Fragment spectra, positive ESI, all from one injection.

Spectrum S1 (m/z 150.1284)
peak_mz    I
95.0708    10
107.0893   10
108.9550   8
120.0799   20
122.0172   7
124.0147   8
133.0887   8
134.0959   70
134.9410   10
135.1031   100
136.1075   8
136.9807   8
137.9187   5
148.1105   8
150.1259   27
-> The ion is C10H16N+. This scan alone may not settle the call. Eluted at 92 s.
Annotated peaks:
120.0799 C8H10N+ (C2H6 lost)
134.0959 C9H12N+ (CH4 lost)
150.1259 C10H16N+ precursor

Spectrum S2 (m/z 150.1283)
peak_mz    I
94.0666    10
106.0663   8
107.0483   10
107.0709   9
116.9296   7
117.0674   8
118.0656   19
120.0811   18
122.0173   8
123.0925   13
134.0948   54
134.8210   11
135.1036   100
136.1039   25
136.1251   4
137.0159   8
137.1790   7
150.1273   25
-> The ion is C10H16N+. This scan alone may not settle the call. Eluted at 124 s.
Annotated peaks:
94.0666 C6H8N+ (C4H8 lost)
106.0663 C7H8N+ (C3H8 lost)
120.0811 C8H10N+ (C2H6 lost)
134.0948 C9H12N+ (CH4 lost)
150.1273 C10H16N+ precursor

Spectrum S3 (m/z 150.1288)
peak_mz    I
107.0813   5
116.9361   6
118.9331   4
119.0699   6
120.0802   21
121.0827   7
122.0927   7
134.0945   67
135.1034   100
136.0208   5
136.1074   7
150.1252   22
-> Tentative composition C10H16N+. This scan alone may not settle the call. Eluted at 125 s.
Annotated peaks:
120.0802 C8H10N+ (C2H6 lost)
134.0945 C9H12N+ (CH4 lost)

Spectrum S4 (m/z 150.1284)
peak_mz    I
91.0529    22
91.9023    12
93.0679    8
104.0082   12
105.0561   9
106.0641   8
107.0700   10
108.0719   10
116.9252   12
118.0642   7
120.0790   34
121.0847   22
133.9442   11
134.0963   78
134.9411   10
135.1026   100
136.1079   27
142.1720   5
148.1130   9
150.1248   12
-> The ion is C10H16N+. This scan alone may not settle the call. Eluted at 157 s.
Annotated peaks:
91.0529 C7H7+ (C3H9N lost)
106.0641 C7H8N+ (C3H8 lost)
120.0790 C8H10N+ (C2H6 lost)
134.0963 C9H12N+ (CH4 lost)

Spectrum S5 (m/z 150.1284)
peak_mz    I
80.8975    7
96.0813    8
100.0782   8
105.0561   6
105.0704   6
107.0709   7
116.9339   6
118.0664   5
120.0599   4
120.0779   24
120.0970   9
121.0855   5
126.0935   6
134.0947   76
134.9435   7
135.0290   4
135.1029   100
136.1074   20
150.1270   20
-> The ion is C10H16N+. This scan alone may not settle the call. Eluted at 160 s.
Annotated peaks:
96.0813 C6H10N+ (C4H6 lost)
105.0704 C8H9+ (C2H7N lost)
134.0947 C9H12N+ (CH4 lost)
150.1270 C10H16N+ precursor

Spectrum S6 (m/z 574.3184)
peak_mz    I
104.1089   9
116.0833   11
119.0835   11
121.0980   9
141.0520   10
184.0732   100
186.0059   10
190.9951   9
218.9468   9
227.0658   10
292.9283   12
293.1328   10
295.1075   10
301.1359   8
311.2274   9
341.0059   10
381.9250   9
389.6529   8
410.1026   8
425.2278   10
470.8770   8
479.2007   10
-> Tentative composition C28H49NO9P+. This scan alone may not settle the call. Eluted at 286 s.
Annotated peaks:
184.0732 C5H15NO4P+
190.9951 C2H8O8P+
227.0658 C7H16O6P+
295.1075 C15H20O4P+

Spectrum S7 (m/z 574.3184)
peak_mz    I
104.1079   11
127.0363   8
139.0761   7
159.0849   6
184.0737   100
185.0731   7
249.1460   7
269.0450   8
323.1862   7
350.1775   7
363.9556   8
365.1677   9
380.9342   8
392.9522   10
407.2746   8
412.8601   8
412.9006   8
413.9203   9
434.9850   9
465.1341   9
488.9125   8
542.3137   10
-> Tentative composition C28H49NO9P+. This scan alone may not settle the call. Eluted at 288 s.
Annotated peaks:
104.1079 C5H14NO+
139.0761 C8H11O2+
249.1460 C15H21O3+
323.1862 C18H27O5+

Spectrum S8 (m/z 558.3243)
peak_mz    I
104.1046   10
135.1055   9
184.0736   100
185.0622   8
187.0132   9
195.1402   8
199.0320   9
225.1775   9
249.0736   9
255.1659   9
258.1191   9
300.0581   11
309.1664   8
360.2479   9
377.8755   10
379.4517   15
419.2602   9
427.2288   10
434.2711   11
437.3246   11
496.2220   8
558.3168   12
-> A weak lead: PC 20:4, C28H48NO8P, [M+H]+. This scan alone may not settle the call. Eluted at 312 s.
Annotated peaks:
187.0132 C7H8O4P+
195.1402 C12H19O2+
309.1664 C17H25O5+
437.3246 C26H45O5+
558.3168 C28H49NO8P+ precursor

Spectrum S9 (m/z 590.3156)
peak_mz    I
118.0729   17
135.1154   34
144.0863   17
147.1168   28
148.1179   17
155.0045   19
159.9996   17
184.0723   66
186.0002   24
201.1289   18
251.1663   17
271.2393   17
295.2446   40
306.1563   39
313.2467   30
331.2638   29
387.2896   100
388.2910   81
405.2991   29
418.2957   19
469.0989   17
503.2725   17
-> Ion C28H49NO10P+, likely [M+H]+ of C28H48NO10P; structure open. This scan alone may not settle the call. Eluted at 333 s.
Structure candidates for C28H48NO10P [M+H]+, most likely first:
CCCCCc1oc(C=CCCCCCCCCC(=O)OCC(O)COP(=O)(O)OCC(N)C(=O)O)c(C)c1C (in silico), p=0.12
not listed, p=0.88
Annotated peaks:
135.1154 C10H15+
147.1168 C11H15+
159.9996 CH7NO6P+
184.0723 C5H15NO4P+
201.1289 C14H17O+
271.2393 C20H31+
295.2446 C22H31+
306.1563 C13H24NO7+
331.2638 C22H35O2+
387.2896 C25H39O3+
405.2991 C25H41O4+
418.2957 C25H40NO4+

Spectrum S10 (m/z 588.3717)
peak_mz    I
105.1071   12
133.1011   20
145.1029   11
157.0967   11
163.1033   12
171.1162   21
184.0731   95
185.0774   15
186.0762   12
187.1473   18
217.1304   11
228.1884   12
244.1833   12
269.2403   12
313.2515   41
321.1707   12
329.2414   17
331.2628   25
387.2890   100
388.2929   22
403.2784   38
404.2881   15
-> A weak lead: PC 22:3, C30H54NO8P, [M+H]+. This scan alone may not settle the call. Eluted at 336 s.
Annotated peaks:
133.1011 C10H13+
145.1029 C11H13+
171.1162 C13H15+
184.0731 C5H15NO4P+
187.1473 C14H19+
313.2515 C22H33O+
321.1707 C18H25O5+
331.2628 C22H35O2+
387.2890 C25H39O3+
404.2881 C21H43NO4P+

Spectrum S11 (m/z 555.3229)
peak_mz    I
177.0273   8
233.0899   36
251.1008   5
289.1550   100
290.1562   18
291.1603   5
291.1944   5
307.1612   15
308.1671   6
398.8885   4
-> The ion is C24H54NaO8P2+. This scan alone may not settle the call. Eluted at 372 s.
Annotated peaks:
177.0273 C4H11NaO4P+
233.0899 C8H19NaO4P+
307.1612 C12H29NaO5P+

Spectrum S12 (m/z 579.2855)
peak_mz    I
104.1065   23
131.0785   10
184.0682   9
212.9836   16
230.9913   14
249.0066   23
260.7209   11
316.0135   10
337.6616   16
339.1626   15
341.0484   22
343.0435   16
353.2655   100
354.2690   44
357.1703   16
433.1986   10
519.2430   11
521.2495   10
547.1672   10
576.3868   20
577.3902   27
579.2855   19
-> A weak lead: SQMG 16:0, C25H48O11S, [M+Na]+. This scan alone may not settle the call. Eluted at 380 s.
Annotated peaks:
341.0484 C9H18NaO10S+
357.1703 C16H30NaO5S+
579.2855 C25H48NaO11S+ precursor

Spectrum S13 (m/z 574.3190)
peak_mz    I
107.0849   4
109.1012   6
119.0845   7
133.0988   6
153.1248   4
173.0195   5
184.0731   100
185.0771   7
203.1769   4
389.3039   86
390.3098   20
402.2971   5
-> Tentative composition C28H49NO9P+. This scan alone may not settle the call. Eluted at 383 s.
Annotated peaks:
107.0849 C8H11+
109.1012 C8H13+
119.0845 C9H11+
173.0195 C3H10O6P+
184.0731 C5H15NO4P+
389.3039 C25H41O3+

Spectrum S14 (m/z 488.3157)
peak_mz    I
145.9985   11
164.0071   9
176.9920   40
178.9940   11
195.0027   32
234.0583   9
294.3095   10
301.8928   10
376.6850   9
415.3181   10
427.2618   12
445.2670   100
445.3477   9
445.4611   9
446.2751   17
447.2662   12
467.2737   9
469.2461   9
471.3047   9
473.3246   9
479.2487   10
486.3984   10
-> Tentative composition C23H48NNaO6P+. Class: Glycerophospholipids. Eluted at 417 s.
Annotated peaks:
164.0071 C2H8NNaO4P+
176.9920 C3H7NaO5P+
195.0027 C3H9NaO6P+
427.2618 C21H41NaO5P+ (C2H7NO lost)
445.2670 C21H43NaO6P+ (C2H5N lost)

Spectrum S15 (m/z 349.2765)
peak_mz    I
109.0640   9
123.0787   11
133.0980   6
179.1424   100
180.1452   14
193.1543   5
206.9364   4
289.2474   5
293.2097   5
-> Tentative composition C22H37O3+. Eluted at 421 s.
Structure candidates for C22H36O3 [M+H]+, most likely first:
12,15-Epoxy-13,14-dimethyleicosa-10,12,14-trienoic acid, CCCCCc1oc(C=CCCCCCCCCC(=O)O)c(C)c1C, p=0.14
CCCC=Cc1oc(CCCCCCCCCCC(=O)O)c(C)c1C, p=0.03
not listed, p=0.83
Annotated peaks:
109.0640 C7H9O+
123.0787 C8H11O+
179.1424 C12H19O+
293.2097 C18H29O3+ (C4H8 lost)

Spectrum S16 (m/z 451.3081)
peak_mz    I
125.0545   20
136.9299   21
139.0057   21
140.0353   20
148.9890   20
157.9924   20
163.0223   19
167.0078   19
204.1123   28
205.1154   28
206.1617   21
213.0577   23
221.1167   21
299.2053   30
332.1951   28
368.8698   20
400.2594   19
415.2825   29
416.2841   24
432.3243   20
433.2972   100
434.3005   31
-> Tentative composition C24H44NaO6+. This scan alone may not settle the call. Some main peaks are unassigned, so the spectrum may be mixed. Eluted at 427 s.

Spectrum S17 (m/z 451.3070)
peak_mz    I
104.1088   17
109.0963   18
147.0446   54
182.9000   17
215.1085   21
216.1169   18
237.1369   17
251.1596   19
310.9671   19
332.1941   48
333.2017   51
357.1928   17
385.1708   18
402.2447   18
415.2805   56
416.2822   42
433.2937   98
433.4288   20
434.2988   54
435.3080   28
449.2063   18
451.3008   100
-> Tentative composition C24H44NaO6+. This scan alone may not settle the call. Eluted at 429 s.

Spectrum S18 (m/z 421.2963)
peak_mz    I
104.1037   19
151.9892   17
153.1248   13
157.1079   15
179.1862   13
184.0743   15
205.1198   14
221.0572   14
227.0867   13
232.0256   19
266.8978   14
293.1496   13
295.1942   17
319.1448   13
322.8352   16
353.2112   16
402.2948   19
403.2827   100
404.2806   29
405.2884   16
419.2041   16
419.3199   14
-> Tentative composition C25H41O5+. This scan alone may not settle the call. Some main peaks are unassigned, so the spectrum may be mixed. Eluted at 437 s.

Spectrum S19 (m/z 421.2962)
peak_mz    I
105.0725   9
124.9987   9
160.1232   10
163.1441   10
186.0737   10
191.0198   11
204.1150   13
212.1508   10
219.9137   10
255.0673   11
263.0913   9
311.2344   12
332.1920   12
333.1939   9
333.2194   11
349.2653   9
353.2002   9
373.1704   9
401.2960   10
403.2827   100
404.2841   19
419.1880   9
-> Tentative composition C25H41O5+. This scan alone may not settle the call. Eluted at 439 s.
Annotated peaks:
311.2344 C22H31O+
333.2194 C24H29O+ (CH12O4 lost)
403.2827 C25H39O4+ (H2O lost)

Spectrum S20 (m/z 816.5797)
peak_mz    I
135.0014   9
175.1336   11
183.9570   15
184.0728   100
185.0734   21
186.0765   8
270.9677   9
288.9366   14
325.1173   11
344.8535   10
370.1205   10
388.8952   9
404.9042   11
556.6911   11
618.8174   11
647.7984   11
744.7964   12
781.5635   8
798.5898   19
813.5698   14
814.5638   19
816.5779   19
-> Tentative composition C44H83NO10P+. This scan alone may not settle the call. Eluted at 464 s.

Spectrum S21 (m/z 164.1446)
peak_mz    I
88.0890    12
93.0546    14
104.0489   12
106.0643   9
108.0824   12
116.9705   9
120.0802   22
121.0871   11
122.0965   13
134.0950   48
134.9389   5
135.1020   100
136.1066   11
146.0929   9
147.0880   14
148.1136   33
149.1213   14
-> Ion C11H18N+, likely [M+H]+ of C11H17N; structure open. Eluted at 476 s.

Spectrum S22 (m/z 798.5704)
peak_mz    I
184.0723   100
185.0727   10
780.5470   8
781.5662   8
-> Likely the lipid PC 36:4;O (C44H80NO9P, [M+H]+). Eluted at 506 s.
Annotated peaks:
184.0723 C5H15NO4P+
780.5470 C44H79NO8P+ (H2O lost)

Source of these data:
Organism: Acropora yongei
Acquired on: maXis
Extract: 70% methanol
Method: C18 UPLC, positive ESI, maXis Q-TOF
Material: coral tissue extract
Study: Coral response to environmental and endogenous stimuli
